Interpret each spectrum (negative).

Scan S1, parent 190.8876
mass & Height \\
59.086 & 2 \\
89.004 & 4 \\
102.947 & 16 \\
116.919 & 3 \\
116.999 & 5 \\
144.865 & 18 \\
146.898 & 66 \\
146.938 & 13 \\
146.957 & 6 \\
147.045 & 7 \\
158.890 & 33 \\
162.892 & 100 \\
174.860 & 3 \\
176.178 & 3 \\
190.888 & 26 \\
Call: Reads as inorganic or metal-containing ion. The spectrum may be mixed. It comes off at 1504 s. CE 21.5.

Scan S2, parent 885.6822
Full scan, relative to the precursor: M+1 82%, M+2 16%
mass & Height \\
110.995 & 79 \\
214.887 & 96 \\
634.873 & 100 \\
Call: Ion formula probably C54H93O9-. A better scan would help confirm this. It comes off at 1505 s. CE 21.5.

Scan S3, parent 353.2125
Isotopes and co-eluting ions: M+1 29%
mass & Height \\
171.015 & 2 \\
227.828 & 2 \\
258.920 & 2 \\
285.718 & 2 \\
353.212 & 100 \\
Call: Ion formula probably C23H29O3-. It comes off at 1505 s. CE 21.5.

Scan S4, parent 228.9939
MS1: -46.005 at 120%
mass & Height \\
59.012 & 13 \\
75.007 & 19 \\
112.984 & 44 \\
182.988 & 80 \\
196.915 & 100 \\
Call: Ion formula probably C4H3F6O4-. This ion alone may not settle the call. It comes off at 1505 s. CE 21.5.

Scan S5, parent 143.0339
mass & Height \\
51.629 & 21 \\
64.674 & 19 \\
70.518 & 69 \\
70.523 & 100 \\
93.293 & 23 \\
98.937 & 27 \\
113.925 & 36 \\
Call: Reads as inorganic or metal-containing ion. The spectrum may be mixed. It comes off at 1508 s. CE 21.5.

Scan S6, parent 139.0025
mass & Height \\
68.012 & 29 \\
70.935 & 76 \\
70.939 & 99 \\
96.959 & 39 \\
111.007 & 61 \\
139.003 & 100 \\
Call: Reads as inorganic or metal-containing ion. It comes off at 1508 s. CE 21.5.

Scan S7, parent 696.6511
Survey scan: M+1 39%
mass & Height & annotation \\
71.955 & 13 &  \\
115.889 & 12 &  \\
167.130 & 13 &  \\
199.158 & 14 &  \\
226.985 & 16 &  \\
332.746 & 14 &  \\
571.247 & 15 &  \\
650.646 & 100 & C42H84NO3- loss of CH2O2 \\
Call: Ion formula probably C43H86NO5-. Likely class: Sphingolipids. It comes off at 1510 s. CE 21.5.

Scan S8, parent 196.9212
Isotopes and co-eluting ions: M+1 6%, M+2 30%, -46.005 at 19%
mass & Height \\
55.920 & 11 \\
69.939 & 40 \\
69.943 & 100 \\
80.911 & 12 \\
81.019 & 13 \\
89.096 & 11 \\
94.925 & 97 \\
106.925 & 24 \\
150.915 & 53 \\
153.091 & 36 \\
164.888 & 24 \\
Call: Reads as inorganic or metal-containing ion. It comes off at 1511 s. CE 21.5.

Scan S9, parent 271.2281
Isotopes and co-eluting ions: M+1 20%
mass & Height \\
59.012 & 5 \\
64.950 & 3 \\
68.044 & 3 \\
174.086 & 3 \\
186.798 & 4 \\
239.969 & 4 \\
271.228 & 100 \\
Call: Ion formula probably C16H31O3-. A better scan would help confirm this. It comes off at 1511 s. CE 21.5.

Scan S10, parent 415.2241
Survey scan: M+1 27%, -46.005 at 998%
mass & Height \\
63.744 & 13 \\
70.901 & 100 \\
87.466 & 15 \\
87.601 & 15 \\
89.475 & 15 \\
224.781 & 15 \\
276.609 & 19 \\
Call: Ion formula probably C23H31N2O5-. This ion alone may not settle the call. Some main peaks are unassigned, so the spectrum may be mixed. It comes off at 1513 s. CE 21.5.

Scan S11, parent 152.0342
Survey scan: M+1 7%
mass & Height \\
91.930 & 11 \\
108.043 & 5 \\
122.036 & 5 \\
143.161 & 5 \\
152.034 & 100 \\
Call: Reads as inorganic or metal-containing ion. A better scan would help confirm this. It comes off at 1513 s. CE 21.5.

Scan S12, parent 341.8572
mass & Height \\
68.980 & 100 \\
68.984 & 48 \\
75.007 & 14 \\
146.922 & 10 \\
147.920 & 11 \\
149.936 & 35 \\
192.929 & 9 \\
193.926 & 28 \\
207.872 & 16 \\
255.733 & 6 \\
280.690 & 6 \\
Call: Reads as inorganic or metal-containing ion. It comes off at 1515 s. CE 21.5.

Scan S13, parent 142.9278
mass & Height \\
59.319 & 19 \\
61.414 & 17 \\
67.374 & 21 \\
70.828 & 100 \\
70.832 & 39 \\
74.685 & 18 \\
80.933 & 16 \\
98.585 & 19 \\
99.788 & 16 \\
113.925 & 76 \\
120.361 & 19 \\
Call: Reads as inorganic or metal-containing ion. A better scan would help confirm this. The spectrum may be mixed. It comes off at 1516 s. CE 21.5.

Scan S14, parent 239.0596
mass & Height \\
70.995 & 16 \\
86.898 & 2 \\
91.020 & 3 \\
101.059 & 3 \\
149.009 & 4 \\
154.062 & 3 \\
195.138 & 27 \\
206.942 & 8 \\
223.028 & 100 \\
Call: Tentative formulas, best first: C8H15O6S- 0.14. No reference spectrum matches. The spectrum may be mixed. It comes off at 1516 s. CE 21.5.

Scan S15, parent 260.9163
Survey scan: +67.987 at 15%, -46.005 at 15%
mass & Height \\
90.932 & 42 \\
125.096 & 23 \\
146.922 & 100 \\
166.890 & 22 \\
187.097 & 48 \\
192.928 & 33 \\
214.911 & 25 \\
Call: Reads as inorganic or metal-containing ion. It comes off at 1517 s. CE 21.5.

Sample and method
Organism or sample type: Solanum lycopersicum
MS platform: Thermo Q Exactive Plus Orbitrap
Study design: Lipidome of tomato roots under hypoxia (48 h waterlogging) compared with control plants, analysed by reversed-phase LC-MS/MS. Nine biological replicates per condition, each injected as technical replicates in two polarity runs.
Method: C30 reversed phase, negative mode
Treatment: hypoxia (48 h waterlogging)
Extract: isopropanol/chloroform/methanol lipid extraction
Strain: Moneymaker
Material: roots
Study: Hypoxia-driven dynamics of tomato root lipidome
